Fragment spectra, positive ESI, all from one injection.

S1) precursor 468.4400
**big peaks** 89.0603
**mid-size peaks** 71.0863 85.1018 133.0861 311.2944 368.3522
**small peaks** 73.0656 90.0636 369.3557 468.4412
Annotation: Best ion formula, uncertain: C29H58NO3+. Confidence 0.68. Eluted at 16.2 min.
Peak assignments: 468.4412 C29H58NO3+ (precursor) | 368.3522 C23H46NO2+ (loss of C6H12O) | 311.2944 C20H39O2+ (loss of C9H19NO) | 85.1018 C6H13+ | 73.0656 C4H9O+ | 71.0863 C5H11+

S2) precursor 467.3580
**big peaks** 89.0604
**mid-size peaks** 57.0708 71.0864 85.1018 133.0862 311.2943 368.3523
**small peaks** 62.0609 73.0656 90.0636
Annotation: [M+H]+ of C24H50O8; a weak lead is CCCCCCCCCCOCCOCCOCCOCCOCCOCCOCCO or something close to it. Confidence 0.50. Eluted at 16.3 min.
Candidates for C24H50O8 [M+H]+, with the chance of each: CCCCCCCCCCOCCOCCOCCOCCOCCOCCOCCO 35% | other 65%
Peak assignments: 89.0604 C4H9O2+ | 85.1018 C6H13+ | 73.0656 C4H9O+ | 71.0864 C5H11+ | 57.0708 C4H9+

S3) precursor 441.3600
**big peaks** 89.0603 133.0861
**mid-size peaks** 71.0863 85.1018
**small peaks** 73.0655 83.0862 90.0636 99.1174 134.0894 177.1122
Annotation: Small ions: 89.0603 C4H9O2+, 85.1018 C6H13+, 71.0863 C5H11+. Possible markers: 89.0603 (polyethylene glycol unit). Eluted at 16.3 min.

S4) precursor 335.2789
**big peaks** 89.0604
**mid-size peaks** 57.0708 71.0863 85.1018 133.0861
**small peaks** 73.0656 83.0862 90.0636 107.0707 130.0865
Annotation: [M+H]+ of C18H38O5; a weak lead is 2-[2-[2-(2-decoxyethoxy)ethoxy]ethoxy]ethanol, CCCCCCCCCCOCCOCCOCCOCCO or something close to it. Likely class: Organooxygen compounds. Confidence 0.55. Eluted at 16.3 min.
Candidates for C18H38O5 [M+H]+, with the chance of each: 2-[2-[2-(2-decoxyethoxy)ethoxy]ethoxy]ethanol, CCCCCCCCCCOCCOCCOCCOCCO 55% | other 45%
Peak assignments: 107.0707 C4H11O3+ | 85.1018 C6H13+ | 71.0863 C5H11+ | 57.0708 C4H9+

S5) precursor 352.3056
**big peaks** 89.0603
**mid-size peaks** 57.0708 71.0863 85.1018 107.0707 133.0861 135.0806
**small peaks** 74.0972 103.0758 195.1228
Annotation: [M+NH4]+ of C18H38O5; a weak lead is 2-[2-[2-(2-decoxyethoxy)ethoxy]ethoxy]ethanol, CCCCCCCCCCOCCOCCOCCOCCO or something close to it. Likely class: Organooxygen compounds. Confidence 0.53. Eluted at 16.3 min.
Candidates for C18H38O5 [M+NH4]+, with the chance of each: 2-[2-[2-(2-decoxyethoxy)ethoxy]ethoxy]ethanol, CCCCCCCCCCOCCOCCOCCOCCO 46% | 2-[2-[2-[2-(8-methylnonoxy)ethoxy]ethoxy]ethoxy]ethanol, CC(C)CCCCCCCOCCOCCOCCOCCO 8% | other 46%
Peak assignments: 195.1228 C8H19O5+ (loss of C10H23N) | 135.0806 C9H11O+ | 107.0707 C4H11O3+ | 103.0758 C5H11O2+ | 85.1018 C6H13+ | 71.0863 C5H11+ | 57.0708 C4H9+

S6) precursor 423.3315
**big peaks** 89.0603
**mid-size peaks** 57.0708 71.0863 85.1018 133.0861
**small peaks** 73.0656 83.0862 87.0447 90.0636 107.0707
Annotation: [M+H]+ of C22H46O7; a weak lead is CCCCCCCCCCOCCOCCOCCOCCOCCOCCO or something close to it. Confidence 0.60. Eluted at 16.3 min.
Candidates for C22H46O7 [M+H]+, with the chance of each: CCCCCCCCCCOCCOCCOCCOCCOCCOCCO 60% | other 40%
Peak assignments: 89.0603 C4H9O2+ | 85.1018 C6H13+ | 73.0656 C4H9O+ | 71.0863 C5H11+ | 57.0708 C4H9+

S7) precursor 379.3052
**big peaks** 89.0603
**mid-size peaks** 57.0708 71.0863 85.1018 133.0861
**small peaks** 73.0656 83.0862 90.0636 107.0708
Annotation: [M+H]+ of C20H42O6; a weak lead is 2-[2-[2-[2-(2-decoxyethoxy)ethoxy]ethoxy]ethoxy]ethanol, CCCCCCCCCCOCCOCCOCCOCCOCCO or something close to it. Confidence 0.63. Eluted at 16.3 min.
Candidates for C20H42O6 [M+H]+, with the chance of each: 2-[2-[2-[2-(2-decoxyethoxy)ethoxy]ethoxy]ethoxy]ethanol, CCCCCCCCCCOCCOCCOCCOCCOCCO 63% | CCCCCCC(C)CCOCCOCCOCCOCCOCCO 3% | other 34%
Peak assignments: 89.0603 C4H9O2+ | 85.1018 C6H13+ | 73.0656 C4H9O+ | 71.0863 C5H11+ | 57.0708 C4H9+

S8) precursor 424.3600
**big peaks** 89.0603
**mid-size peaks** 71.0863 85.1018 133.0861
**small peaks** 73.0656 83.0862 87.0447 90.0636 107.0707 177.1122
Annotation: Small ions: 89.0603 C4H9O2+, 85.1018 C6H13+, 73.0656 C4H9O+, 71.0863 C5H11+. Possible markers: 89.0603 (polyethylene glycol unit). Eluted at 16.3 min.

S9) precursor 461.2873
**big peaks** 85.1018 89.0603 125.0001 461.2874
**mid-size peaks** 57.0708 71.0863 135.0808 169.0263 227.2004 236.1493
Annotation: Best ion formula, uncertain: C22H46KO7+. Another ion of the same compound would help confirm this. Confidence 0.65. Eluted at 16.3 min.
Peak assignments: 461.2874 C22H46KO7+ (precursor) | 227.2004 C14H27O2+ | 169.0263 C6H10KO3+ | 135.0808 C9H11O+ | 125.0001 C4H6KO2+ | 89.0603 C4H9O2+ | 85.1018 C6H13+ | 71.0863 C5H11+ | 57.0708 C4H9+

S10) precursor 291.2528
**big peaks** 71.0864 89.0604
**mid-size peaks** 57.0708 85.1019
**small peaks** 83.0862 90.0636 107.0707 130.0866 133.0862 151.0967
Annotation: [M+H]+ of C16H34O4; a weak lead is 2-[2-(2-decoxyethoxy)ethoxy]ethanol, CCCCCCCCCCOCCOCCOCCO or something close to it. Likely class: Organooxygen compounds. Confidence 0.55. Eluted at 16.4 min.
Candidates for C16H34O4 [M+H]+, with the chance of each: 2-[2-(2-decoxyethoxy)ethoxy]ethanol, CCCCCCCCCCOCCOCCOCCO 55% | 2-[2-(2-decan-2-yloxyethoxy)ethoxy]ethanol, CCCCCCCCC(C)OCCOCCOCCO 4% | other 41%
Peak assignments: 151.0967 C6H15O4+ (loss of C10H20) | 107.0707 C4H11O3+ (loss of C12H24O) | 85.1019 C6H13+ | 71.0864 C5H11+ | 57.0708 C4H9+

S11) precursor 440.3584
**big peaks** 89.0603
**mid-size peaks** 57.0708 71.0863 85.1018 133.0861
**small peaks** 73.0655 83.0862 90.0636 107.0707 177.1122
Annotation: C22H50NO7+; most likely C22H46O7 as [M+NH4]+. No structure assigned. Confidence 0.89. Eluted at 16.4 min.
Candidates for C22H46O7 [M+NH4]+, with the chance of each: CCCCCCCCCCOCCOCCOCCOCCOCCOCCO 46% | CC(C)CCCCCCCOCCOCCOCCOCCOCCOCCO 8% | CCCCCCCC(C)COCCOCCOCCOCCOCCOCCO 3% | other 43%
Peak assignments: 177.1122 C8H17O4+ | 89.0603 C4H9O2+ | 85.1018 C6H13+ | 73.0655 C4H9O+ | 71.0863 C5H11+ | 57.0708 C4H9+

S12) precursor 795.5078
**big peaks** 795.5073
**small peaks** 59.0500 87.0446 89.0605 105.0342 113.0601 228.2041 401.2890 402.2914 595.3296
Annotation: [M+Na]+ of C38H76O15; a weak lead is CCCCCCCCCCCC(=O)OCCOCCOCCOCCOCCOCCOCCOCCOCCOCCOCCOCCOCCO or something close to it. Likely class: Fatty Acyls. Another ion of the same compound would help confirm this. Confidence 0.68. Eluted at 16.4 min.
Peak assignments: 795.5073 C38H76NaO15+ (precursor) | 595.3296 C26H52NaO13+ | 401.2890 C20H42NaO6+ | 113.0601 C6H9O2+ | 105.0342 C7H5O+ | 89.0605 C4H9O2+ | 87.0446 C4H7O2+ | 59.0500 C3H7O+

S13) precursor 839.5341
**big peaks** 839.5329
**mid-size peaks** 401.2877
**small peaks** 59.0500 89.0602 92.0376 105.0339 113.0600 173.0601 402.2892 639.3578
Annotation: [M+Na]+ of C40H80O16; a weak lead is CCCCCCCCCCCC(=O)OCCOCCOCCOCCOCCOCCOCCOCCOCCOCCOCCOCCOCCOCCO or something close to it. Another ion of the same compound would help confirm this. Confidence 0.62. Eluted at 16.4 min.
Peak assignments: 839.5329 C40H80NaO16+ (precursor) | 639.3578 C28H56NaO14+ | 173.0601 C11H9O2+ | 113.0600 C6H9O2+ | 105.0339 C7H5O+ | 89.0602 C4H9O2+ | 59.0500 C3H7O+

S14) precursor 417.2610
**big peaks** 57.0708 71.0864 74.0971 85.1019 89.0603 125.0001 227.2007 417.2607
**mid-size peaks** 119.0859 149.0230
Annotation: Small ions: 119.0859 C9H11+, 89.0603 C4H9O2+, 85.1019 C6H13+, 74.0971 C4H12N+, 71.0864 C5H11+, 57.0708 C4H9+. Possible markers: 89.0603 (polyethylene glycol unit). Eluted at 16.4 min.

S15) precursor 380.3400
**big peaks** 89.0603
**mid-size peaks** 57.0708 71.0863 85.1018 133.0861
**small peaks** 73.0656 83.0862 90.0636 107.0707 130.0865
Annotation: [M+NH4]+ of C20H42O5; a weak lead is 3,6,9,12-Tetraoxatetracosan-1-ol, CCCCCCCCCCCCOCCOCCOCCOCCO or something close to it. Confidence 0.60. Eluted at 16.5 min.
Candidates for C20H42O5 [M+NH4]+, with the chance of each: 3,6,9,12-Tetraoxatetracosan-1-ol, CCCCCCCCCCCCOCCOCCOCCOCCO 60% | 2-[2-[2-[2-(5-methylundecoxy)ethoxy]ethoxy]ethoxy]ethanol, CCCCCCC(C)CCCCOCCOCCOCCOCCO 5% | other 35%
Peak assignments: 107.0707 C4H11O3+ | 85.1018 C6H13+ | 73.0656 C4H9O+ | 71.0863 C5H11+ | 57.0708 C4H9+

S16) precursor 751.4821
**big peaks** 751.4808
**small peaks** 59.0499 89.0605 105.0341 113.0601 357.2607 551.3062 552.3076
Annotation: Best ion formula, uncertain: C36H72NaO14+. Confidence 0.65. Eluted at 16.5 min.
Candidates for C36H72O14 [M+Na]+, with the chance of each: CCCCCCCCCCCC(=O)OCCOCCOCCOCCOCCOCCOCCOCCOCCOCCOCCOCCO 40% | other 60%
Peak assignments: 751.4808 C36H72NaO14+ (precursor) | 551.3062 C24H48NaO12+ | 357.2607 C27H33+ | 113.0601 C6H9O2+ | 105.0341 C7H5O+ | 89.0605 C4H9O2+ | 59.0499 C3H7O+

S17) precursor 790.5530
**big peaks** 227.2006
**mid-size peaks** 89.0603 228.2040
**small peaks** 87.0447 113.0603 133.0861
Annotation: [M+NH4]+ of C38H76O15; probably CCCCCCCCCCCC(=O)OCCOCCOCCOCCOCCOCCOCCOCCOCCOCCOCCOCCOCCO or a near isomer. Likely class: Fatty Acyls. Confidence 0.72. Eluted at 16.5 min.
Candidates for C38H76O15 [M+NH4]+, with the chance of each: CCCCCCCCCCCC(=O)OCCOCCOCCOCCOCCOCCOCCOCCOCCOCCOCCOCCOCCO 72% | other 28%
Peak assignments: 227.2006 C14H27O2+ | 89.0603 C4H9O2+

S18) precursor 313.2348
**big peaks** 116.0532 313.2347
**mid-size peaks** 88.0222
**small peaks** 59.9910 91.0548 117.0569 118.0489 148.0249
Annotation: Ion formula C16H34NaO4+; adduct and structure open. Another ion of the same compound would help confirm this. Eluted at 16.5 min.

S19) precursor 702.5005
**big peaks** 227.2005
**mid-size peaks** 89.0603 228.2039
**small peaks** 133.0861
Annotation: [M+NH4]+ of C34H68O13; probably CCCCCCCCCCCC(=O)OCCOCCOCCOCCOCCOCCOCCOCCOCCOCCOCCO or a near isomer. Likely class: Fatty Acyls. Confidence 0.75. Eluted at 16.5 min.
Candidates for C34H68O13 [M+NH4]+, with the chance of each: CCCCCCCCCCCC(=O)OCCOCCOCCOCCOCCOCCOCCOCCOCCOCCOCCO 75% | other 25%
Peak assignments: 227.2005 C14H27O2+ | 89.0603 C4H9O2+

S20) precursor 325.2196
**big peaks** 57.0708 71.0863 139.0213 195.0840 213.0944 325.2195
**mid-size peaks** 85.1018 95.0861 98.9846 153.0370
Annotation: Ranked ion formulas (unconfirmed): C19H33O2S+ (87% of fragment height). Under C19H33O2S+: peaks explained: 213.0944 C11H17O2S+, 195.0840 C11H15OS+, 153.0370 C8H9OS+, 139.0213 C7H7OS+, 95.0861 C7H11+, 85.1018 C6H13+, 71.0863 C5H11+, 57.0708 C4H9+. Eluted at 16.5 min.

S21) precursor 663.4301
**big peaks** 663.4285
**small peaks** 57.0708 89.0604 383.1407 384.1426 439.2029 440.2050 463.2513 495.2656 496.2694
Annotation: Ion formula C32H64NaO12+; adduct and structure open. Another ion of the same compound would help confirm this. Eluted at 16.6 min.

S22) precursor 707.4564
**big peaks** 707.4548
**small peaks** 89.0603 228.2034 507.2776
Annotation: [M+Na]+ of C34H68O13; a weak lead is CCCCCCCCCCCC(=O)OCCOCCOCCOCCOCCOCCOCCOCCOCCOCCOCCO or something close to it. Another ion of the same compound would help confirm this. Confidence 0.69. Eluted at 16.6 min.
Peak assignments: 707.4548 C34H68NaO13+ (precursor) | 507.2776 C22H44NaO11+ | 89.0603 C4H9O2+

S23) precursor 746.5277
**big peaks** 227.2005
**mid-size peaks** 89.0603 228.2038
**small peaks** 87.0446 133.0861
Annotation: [M+NH4]+ of C36H72O14; probably CCCCCCCCCCCC(=O)OCCOCCOCCOCCOCCOCCOCCOCCOCCOCCOCCOCCO or a near isomer. Likely class: Fatty Acyls. Confidence 0.71. Eluted at 16.6 min.
Candidates for C36H72O14 [M+NH4]+, with the chance of each: CCCCCCCCCCCC(=O)OCCOCCOCCOCCOCCOCCOCCOCCOCCOCCOCCOCCO 71% | other 29%
Peak assignments: 227.2005 C14H27O2+ | 89.0603 C4H9O2+

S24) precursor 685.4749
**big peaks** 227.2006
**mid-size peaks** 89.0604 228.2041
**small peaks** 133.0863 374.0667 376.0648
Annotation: [M+H]+ of C34H68O13; probably CCCCCCCCCCCC(=O)OCCOCCOCCOCCOCCOCCOCCOCCOCCOCCOCCO or a near isomer. Confidence 0.73. Eluted at 16.6 min.
Candidates for C34H68O13 [M+H]+, with the chance of each: CCCCCCCCCCCC(=O)OCCOCCOCCOCCOCCOCCOCCOCCOCCOCCOCCO 73% | other 27%
Peak assignments: 227.2006 C14H27O2+ | 89.0604 C4H9O2+

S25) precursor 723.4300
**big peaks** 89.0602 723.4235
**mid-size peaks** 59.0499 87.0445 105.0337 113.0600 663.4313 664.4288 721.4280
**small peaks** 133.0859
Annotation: Small ions: 89.0602 C4H9O2+, 87.0445 C4H7O2+, 59.0499 C3H7O+. Possible markers: 89.0602 (polyethylene glycol unit). Eluted at 16.7 min.

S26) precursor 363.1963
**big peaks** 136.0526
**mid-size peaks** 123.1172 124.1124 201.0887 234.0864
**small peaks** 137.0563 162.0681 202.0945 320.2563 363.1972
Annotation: Small ions: 124.1124 C8H14N+, 123.1172 C9H15+. Eluted at 16.7 min.

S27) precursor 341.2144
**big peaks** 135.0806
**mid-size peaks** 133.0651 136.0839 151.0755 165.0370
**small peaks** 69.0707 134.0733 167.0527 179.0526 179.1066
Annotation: Best ion formula, uncertain: C19H33O3S+. Confidence 0.51. Eluted at 16.7 min.
Peak assignments: 179.1066 C11H15O2+ (loss of C8H18OS) | 179.0526 C10H11OS+ (loss of C9H22O2) | 167.0527 C9H11OS+ (loss of C10H22O2) | 165.0370 C9H9OS+ (loss of C10H24O2) | 151.0755 C9H11O2+ (loss of C10H22OS) | 135.0806 C9H11O+ | 133.0651 C9H9O+ | 69.0707 C5H9+

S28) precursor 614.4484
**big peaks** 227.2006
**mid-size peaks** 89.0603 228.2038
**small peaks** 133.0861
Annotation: [M+NH4]+ of C30H60O11; probably CCCCCCCCCCCC(=O)OCCOCCOCCOCCOCCOCCOCCOCCOCCO or a near isomer. Likely class: Fatty Acyls. Confidence 0.72. Eluted at 16.8 min.
Candidates for C30H60O11 [M+NH4]+, with the chance of each: CCCCCCCCCCCC(=O)OCCOCCOCCOCCOCCOCCOCCOCCOCCO 72% | other 28%
Peak assignments: 227.2006 C14H27O2+ | 89.0603 C4H9O2+

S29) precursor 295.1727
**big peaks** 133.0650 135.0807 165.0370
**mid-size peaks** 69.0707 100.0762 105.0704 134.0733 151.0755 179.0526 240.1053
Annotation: Best ion formula, uncertain: C17H27O2S+. Confidence 0.79. Eluted at 16.8 min.
Peak assignments: 179.0526 C10H11OS+ (loss of C7H16O) | 165.0370 C9H9OS+ (loss of C8H18O) | 151.0755 C9H11O2+ (loss of C8H16S) | 135.0807 C9H11O+ (loss of C8H16OS) | 134.0733 C9H10O+• | 133.0650 C9H9O+ (loss of C8H18OS) | 105.0704 C8H9+ (loss of C9H18O2S) | 69.0707 C5H9+

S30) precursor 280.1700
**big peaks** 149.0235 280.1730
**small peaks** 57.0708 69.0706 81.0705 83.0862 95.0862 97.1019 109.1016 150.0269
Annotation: Small ions: 109.1016 C8H13+, 95.0862 C7H11+, 83.0862 C6H11+, 81.0705 C6H9+, 69.0706 C5H9+, 57.0708 C4H9+. Eluted at 16.8 min.

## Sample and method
Sample origin: Theonella swinhoei
Instrument: Q Exactive
Strain: yellow chemotype
Project: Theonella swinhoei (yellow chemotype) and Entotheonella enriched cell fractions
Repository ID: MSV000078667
